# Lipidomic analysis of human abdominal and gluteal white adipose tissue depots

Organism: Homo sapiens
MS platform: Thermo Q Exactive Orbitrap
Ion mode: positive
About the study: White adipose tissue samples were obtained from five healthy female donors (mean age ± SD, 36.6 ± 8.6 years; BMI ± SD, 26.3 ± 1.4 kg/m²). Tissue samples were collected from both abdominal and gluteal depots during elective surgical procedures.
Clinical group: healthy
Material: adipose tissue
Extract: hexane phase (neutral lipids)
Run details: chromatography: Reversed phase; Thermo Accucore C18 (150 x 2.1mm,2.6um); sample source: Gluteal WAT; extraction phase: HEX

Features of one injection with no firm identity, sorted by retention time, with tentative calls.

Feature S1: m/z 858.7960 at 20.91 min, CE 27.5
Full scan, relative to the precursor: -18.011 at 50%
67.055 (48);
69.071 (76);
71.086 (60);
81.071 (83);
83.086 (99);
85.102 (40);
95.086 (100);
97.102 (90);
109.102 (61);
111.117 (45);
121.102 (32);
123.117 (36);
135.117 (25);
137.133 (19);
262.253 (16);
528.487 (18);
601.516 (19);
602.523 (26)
Ion formula probably C55H104NO5+.
Peaks:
67.055: C5H7+
69.071: C5H9+
71.086: C5H11+
81.071: C6H9+
83.086: C6H11+
85.102: C6H13+
95.086: C7H11+
97.102: C7H13+
109.102: C8H13+
111.117: C8H15+
137.133: C10H17+

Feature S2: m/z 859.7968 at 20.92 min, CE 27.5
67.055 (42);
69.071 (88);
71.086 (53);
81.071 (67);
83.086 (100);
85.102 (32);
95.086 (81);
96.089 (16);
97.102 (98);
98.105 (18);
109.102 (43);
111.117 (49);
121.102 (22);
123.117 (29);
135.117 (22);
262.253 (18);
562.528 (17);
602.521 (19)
Low-mass fragments fit 111.117 C8H15+, 109.102 C8H13+, 97.102 C7H13+, 95.086 C7H11+, 85.102 C6H13+, 83.086 C6H11+, 81.071 C6H9+, 71.086 C5H11+, 69.071 C5H9+, 67.055 C5H7+.

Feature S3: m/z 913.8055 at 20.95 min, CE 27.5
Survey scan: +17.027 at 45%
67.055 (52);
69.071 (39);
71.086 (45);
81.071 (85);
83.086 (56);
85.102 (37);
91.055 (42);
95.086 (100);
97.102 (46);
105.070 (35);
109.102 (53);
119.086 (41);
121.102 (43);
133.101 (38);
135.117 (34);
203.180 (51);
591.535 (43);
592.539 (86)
Ion formula probably C58H106NO6+.

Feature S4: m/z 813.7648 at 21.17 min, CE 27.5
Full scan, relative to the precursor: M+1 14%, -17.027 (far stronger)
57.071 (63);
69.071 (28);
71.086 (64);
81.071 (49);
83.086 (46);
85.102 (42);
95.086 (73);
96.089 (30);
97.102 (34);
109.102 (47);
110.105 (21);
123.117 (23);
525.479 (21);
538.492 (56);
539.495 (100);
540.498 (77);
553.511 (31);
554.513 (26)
The ion is C49H101N2O6+. This ion alone may not settle the call.
Peaks:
57.071: C4H9+
69.071: C5H9+
71.086: C5H11+
81.071: C6H9+
83.086: C6H11+
85.102: C6H13+
95.086: C7H11+
97.102: C7H13+
109.102: C8H13+

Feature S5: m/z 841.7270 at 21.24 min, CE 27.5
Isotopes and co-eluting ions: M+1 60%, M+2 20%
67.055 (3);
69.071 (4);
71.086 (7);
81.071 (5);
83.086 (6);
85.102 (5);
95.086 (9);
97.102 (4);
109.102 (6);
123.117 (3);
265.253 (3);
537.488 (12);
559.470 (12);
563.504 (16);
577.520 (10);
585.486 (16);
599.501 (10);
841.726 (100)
The ion is C52H98NaO6+. Likely class: Glycerolipids.
Peaks:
67.055: C5H7+
69.071: C5H9+
71.086: C5H11+
81.071: C6H9+
83.086: C6H11+
85.102: C6H13+
95.086: C7H11+
97.102: C7H13+
109.102: C8H13+
265.253: C18H33O+
599.501: C37H68NaO4+
841.726: C52H98NaO6+ precursor

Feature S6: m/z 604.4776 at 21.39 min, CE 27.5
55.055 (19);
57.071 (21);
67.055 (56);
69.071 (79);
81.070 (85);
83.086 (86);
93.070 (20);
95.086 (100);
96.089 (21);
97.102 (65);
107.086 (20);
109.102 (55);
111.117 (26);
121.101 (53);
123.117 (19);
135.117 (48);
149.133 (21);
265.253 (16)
Low-mass fragments fit 111.117 C8H15+, 109.102 C8H13+, 107.086 C8H11+, 97.102 C7H13+, 95.086 C7H11+, 93.070 C7H9+, 83.086 C6H11+, 81.070 C6H9+, 69.071 C5H9+, 67.055 C5H7+. Ranked ion formulas (unconfirmed): C33H66NO8+ (score 0.28, explains 76%). The spectrum may be mixed.

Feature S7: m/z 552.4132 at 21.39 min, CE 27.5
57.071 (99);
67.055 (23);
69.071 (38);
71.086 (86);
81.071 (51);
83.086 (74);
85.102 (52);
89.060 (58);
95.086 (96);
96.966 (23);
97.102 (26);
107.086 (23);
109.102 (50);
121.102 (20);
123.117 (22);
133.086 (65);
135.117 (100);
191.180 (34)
Low-mass fragments fit 133.086 C6H13O3+, 109.102 C8H13+, 107.086 C8H11+, 97.102 C7H13+, 95.086 C7H11+, 89.060 C4H9O2+, 85.102 C6H13+, 83.086 C6H11+, 81.071 C6H9+, 71.086 C5H11+, 69.071 C5H9+, 67.055 C5H7+. Possible markers: 133.086 (polyethylene glycol unit), 89.060 (polyethylene glycol unit).

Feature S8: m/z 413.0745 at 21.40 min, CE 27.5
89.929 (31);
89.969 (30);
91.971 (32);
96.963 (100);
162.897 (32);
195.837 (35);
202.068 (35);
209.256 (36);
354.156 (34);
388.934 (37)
Reads as inorganic or metal-containing ion.

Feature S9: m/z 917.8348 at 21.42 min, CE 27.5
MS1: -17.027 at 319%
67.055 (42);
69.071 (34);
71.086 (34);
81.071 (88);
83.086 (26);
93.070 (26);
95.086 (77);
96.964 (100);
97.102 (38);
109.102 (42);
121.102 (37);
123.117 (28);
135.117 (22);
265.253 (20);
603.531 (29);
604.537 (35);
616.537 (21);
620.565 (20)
The ion is C58H110NO6+. What was isolated is the M+1 isotope of that ion.

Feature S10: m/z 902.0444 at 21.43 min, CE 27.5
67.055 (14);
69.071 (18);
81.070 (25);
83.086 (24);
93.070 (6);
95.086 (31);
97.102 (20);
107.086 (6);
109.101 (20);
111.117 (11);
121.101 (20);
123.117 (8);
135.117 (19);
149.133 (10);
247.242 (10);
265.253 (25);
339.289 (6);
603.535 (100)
Low-mass fragments fit 111.117 C8H15+, 109.101 C8H13+, 107.086 C8H11+, 97.102 C7H13+, 95.086 C7H11+, 93.070 C7H9+, 83.086 C6H11+, 81.070 C6H9+, 69.071 C5H9+, 67.055 C5H7+. The spectrum may be mixed.

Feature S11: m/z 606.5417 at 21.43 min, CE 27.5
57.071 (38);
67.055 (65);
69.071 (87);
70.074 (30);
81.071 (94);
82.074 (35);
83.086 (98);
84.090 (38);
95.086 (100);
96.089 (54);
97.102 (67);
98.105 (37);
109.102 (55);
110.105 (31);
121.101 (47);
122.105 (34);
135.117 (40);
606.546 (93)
Low-mass fragments fit 109.102 C8H13+, 97.102 C7H13+, 95.086 C7H11+, 83.086 C6H11+, 81.071 C6H9+, 69.071 C5H9+, 67.055 C5H7+.

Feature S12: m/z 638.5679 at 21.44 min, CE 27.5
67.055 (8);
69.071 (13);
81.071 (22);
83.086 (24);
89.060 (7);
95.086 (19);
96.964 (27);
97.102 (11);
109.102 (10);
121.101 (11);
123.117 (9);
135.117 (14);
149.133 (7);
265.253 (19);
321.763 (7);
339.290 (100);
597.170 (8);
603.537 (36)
Low-mass fragments fit 109.102 C8H13+, 97.102 C7H13+, 95.086 C7H11+, 89.060 C4H9O2+, 83.086 C6H11+, 81.071 C6H9+, 69.071 C5H9+, 67.055 C5H7+.

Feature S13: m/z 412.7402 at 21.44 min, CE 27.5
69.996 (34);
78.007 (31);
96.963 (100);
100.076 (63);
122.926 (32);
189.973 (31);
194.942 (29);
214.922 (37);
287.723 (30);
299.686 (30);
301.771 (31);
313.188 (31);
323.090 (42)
Reads as inorganic or metal-containing ion.

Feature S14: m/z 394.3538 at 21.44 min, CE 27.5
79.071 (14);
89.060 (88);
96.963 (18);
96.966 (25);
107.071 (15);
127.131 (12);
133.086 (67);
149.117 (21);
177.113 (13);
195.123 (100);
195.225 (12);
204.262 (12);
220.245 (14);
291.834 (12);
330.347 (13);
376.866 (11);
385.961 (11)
Low-mass fragments fit 133.086 C6H13O3+, 107.071 C4H11O3+, 89.060 C4H9O2+. Possible markers: 133.086 (polyethylene glycol unit), 89.060 (polyethylene glycol unit).

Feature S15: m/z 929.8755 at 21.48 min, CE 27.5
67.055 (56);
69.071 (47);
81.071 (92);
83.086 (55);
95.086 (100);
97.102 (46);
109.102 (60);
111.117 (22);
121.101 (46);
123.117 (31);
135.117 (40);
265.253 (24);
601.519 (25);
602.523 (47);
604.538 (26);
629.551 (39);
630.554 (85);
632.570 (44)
Low-mass fragments fit 111.117 C8H15+, 109.102 C8H13+, 97.102 C7H13+, 95.086 C7H11+, 83.086 C6H11+, 81.071 C6H9+, 69.071 C5H9+, 67.055 C5H7+. The spectrum may be mixed.

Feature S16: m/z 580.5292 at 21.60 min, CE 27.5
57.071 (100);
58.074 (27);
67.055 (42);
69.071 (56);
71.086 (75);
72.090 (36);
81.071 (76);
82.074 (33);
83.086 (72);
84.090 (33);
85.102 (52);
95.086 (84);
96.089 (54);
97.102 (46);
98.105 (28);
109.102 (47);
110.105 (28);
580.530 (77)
Low-mass fragments fit 109.102 C8H13+, 97.102 C7H13+, 95.086 C7H11+, 85.102 C6H13+, 83.086 C6H11+, 81.071 C6H9+, 71.086 C5H11+, 69.071 C5H9+, 67.055 C5H7+.

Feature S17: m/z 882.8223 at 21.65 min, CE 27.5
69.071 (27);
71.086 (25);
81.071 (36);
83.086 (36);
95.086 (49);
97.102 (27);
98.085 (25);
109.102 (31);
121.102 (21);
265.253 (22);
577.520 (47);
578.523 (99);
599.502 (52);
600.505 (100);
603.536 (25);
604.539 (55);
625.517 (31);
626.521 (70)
Low-mass fragments fit 109.102 C8H13+, 97.102 C7H13+, 95.086 C7H11+, 83.086 C6H11+, 81.071 C6H9+, 71.086 C5H11+, 69.071 C5H9+. The spectrum may be mixed.

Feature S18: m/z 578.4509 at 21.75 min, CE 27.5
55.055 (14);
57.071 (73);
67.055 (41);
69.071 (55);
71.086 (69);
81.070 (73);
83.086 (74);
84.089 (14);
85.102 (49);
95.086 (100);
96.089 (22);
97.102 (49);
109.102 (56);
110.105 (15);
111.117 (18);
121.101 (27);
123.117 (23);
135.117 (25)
Low-mass fragments fit 111.117 C8H15+, 109.102 C8H13+, 97.102 C7H13+, 95.086 C7H11+, 85.102 C6H13+, 83.086 C6H11+, 81.070 C6H9+, 71.086 C5H11+, 69.071 C5H9+, 67.055 C5H7+. The spectrum may be mixed.

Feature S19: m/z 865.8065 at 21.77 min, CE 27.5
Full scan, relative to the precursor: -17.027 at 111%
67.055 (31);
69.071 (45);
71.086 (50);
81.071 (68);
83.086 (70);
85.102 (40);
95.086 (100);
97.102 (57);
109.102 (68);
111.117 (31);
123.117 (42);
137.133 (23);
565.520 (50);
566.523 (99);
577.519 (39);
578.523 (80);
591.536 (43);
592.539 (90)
Ion formula probably C54H106NO6+.

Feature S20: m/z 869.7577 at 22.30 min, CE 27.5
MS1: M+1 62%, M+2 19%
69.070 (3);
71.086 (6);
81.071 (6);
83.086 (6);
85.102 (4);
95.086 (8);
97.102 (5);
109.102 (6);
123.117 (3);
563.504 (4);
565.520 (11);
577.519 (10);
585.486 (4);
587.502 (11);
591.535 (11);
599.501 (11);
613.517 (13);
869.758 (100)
The ion is C54H102NaO6+. Likely class: Glycerolipids.
Peaks:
69.070: C5H9+
71.086: C5H11+
81.071: C6H9+
83.086: C6H11+
85.102: C6H13+
95.086: C7H11+
97.102: C7H13+
109.102: C8H13+
585.486: C36H66NaO4+
587.502: C36H68NaO4+
599.501: C37H68NaO4+
869.758: C54H102NaO6+ precursor

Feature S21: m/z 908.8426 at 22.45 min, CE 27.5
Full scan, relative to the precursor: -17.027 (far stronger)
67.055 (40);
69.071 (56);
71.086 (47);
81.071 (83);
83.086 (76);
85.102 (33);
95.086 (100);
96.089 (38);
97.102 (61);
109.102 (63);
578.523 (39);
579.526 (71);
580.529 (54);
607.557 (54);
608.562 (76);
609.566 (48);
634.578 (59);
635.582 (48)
Low-mass fragments fit 109.102 C8H13+, 97.102 C7H13+, 95.086 C7H11+, 85.102 C6H13+, 83.086 C6H11+, 81.071 C6H9+, 71.086 C5H11+, 69.071 C5H9+, 67.055 C5H7+.

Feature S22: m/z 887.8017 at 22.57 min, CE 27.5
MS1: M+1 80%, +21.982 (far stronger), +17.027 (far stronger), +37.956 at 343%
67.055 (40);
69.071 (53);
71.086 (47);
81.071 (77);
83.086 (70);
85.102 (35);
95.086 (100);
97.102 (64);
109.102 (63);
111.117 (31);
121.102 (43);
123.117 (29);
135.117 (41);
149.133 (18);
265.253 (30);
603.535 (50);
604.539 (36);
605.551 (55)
Low-mass fragments fit 111.117 C8H15+, 109.102 C8H13+, 97.102 C7H13+, 95.086 C7H11+, 85.102 C6H13+, 83.086 C6H11+, 81.071 C6H9+, 71.086 C5H11+, 69.071 C5H9+, 67.055 C5H7+.

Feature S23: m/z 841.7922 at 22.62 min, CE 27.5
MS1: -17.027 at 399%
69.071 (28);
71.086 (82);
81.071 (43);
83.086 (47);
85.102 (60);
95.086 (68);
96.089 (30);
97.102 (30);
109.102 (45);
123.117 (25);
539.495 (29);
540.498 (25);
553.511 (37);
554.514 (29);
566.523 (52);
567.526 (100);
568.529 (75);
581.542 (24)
Low-mass fragments fit 109.102 C8H13+, 97.102 C7H13+, 95.086 C7H11+, 85.102 C6H13+, 83.086 C6H11+, 81.071 C6H9+, 71.086 C5H11+, 69.071 C5H9+.

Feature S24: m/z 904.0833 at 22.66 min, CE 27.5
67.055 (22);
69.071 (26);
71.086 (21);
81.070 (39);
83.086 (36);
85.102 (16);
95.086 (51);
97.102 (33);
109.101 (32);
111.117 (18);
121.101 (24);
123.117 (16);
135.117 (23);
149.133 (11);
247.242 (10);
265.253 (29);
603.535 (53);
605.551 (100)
Low-mass fragments fit 111.117 C8H15+, 109.101 C8H13+, 97.102 C7H13+, 95.086 C7H11+, 85.102 C6H13+, 83.086 C6H11+, 81.070 C6H9+, 71.086 C5H11+, 69.071 C5H9+, 67.055 C5H7+. The spectrum may be mixed.

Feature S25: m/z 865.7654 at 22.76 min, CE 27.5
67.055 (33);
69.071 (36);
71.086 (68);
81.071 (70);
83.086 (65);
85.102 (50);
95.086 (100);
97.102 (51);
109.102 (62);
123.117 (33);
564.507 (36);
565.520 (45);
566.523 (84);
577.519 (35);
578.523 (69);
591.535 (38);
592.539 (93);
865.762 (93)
Low-mass fragments fit 109.102 C8H13+, 97.102 C7H13+, 95.086 C7H11+, 85.102 C6H13+, 83.086 C6H11+, 81.071 C6H9+, 71.086 C5H11+, 69.071 C5H9+, 67.055 C5H7+. The spectrum may be mixed.
